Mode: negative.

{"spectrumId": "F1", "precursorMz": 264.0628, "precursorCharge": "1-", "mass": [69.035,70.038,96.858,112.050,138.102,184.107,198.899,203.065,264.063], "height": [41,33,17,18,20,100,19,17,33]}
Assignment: Mass differences fit SO3 to 184.107. RT = 0.8 min Collision energy 53.

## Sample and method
Organism or sample type: Rattus norvegicus
MS platform: Thermo Q Exactive Orbitrap
Study design: Untargeted serum metabolomics of rats tested the effect of chronic social isolation, a depression model, and of chronic fluoxetine treatment. Group-housed control and isolated rats received fluoxetine or saline vehicle for 3 weeks.
Sample: material: serum; dose: 15 mg/kg/day; health: control (group housed); time: 3 weeks treatment; treatment: fluoxetine
Study: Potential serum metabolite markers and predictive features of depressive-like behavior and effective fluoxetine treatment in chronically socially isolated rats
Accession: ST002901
